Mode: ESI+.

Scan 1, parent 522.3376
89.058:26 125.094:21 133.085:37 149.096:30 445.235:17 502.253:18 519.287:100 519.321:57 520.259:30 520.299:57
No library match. No formula scored well. Fragments with one fitting formula: 149.096 C10H13O+. RT = 3.8 min

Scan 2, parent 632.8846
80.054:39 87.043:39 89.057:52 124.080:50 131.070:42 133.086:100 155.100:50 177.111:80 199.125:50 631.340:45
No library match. No formula scored well. Fragments with one fitting formula: 133.086 C6H13O3+, 131.070 C6H11O3+. RT = 4.0 min

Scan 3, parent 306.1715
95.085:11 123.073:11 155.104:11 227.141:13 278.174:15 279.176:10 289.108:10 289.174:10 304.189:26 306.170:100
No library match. No formula scored well. Fragments with one fitting formula: 95.085 C7H11+. RT = 4.1 min

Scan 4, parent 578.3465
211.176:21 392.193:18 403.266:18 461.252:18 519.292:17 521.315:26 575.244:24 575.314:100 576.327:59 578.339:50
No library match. No formula scored well. RT = 4.4 min

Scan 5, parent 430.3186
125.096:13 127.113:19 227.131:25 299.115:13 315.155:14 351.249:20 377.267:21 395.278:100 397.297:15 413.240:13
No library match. No formula scored well. Fragments with one fitting formula: 125.096 C8H13O+. RT = 4.5 min

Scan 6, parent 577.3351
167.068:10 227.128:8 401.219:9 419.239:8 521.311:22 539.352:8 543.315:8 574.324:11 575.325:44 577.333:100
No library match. No formula scored well. RT = 4.6 min

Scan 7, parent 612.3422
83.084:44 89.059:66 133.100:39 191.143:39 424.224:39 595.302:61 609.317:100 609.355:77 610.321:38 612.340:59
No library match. No formula scored well. Fragments with one fitting formula: 89.059 C4H9O2+. RT = 5.2 min

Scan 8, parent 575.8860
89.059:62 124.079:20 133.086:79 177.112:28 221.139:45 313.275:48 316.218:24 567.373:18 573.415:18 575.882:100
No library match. No formula scored well. Fragments with one fitting formula: 133.086 C6H13O3+. RT = 6.0 min

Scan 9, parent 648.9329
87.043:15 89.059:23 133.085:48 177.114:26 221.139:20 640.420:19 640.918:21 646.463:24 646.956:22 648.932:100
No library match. No formula scored well. Fragments with one fitting formula: 89.059 C4H9O2+, 87.043 C4H7O2+. RT = 6.2 min

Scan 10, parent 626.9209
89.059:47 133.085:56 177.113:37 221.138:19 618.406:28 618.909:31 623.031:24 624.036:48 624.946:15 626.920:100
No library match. No formula scored well. Fragments with one fitting formula: 89.059 C4H9O2+. RT = 6.2 min

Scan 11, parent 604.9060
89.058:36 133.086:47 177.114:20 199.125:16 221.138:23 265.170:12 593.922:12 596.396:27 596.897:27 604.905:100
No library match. No formula scored well. Fragments with one fitting formula: 133.086 C6H13O3+. RT = 6.2 min

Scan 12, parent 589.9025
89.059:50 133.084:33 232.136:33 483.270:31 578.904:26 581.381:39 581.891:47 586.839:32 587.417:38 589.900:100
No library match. No formula scored well. Fragments with one fitting formula: 89.059 C4H9O2+. RT = 6.9 min

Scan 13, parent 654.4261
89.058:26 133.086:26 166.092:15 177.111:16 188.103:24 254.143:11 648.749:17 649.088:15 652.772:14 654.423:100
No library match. No formula scored well. Fragments with one fitting formula: 133.086 C6H13O3+. RT = 7.7 min

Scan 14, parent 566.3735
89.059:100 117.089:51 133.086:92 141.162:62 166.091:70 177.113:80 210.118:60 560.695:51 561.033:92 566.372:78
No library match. No formula scored well. Fragments with one fitting formula: 133.086 C6H13O3+. RT = 7.8 min
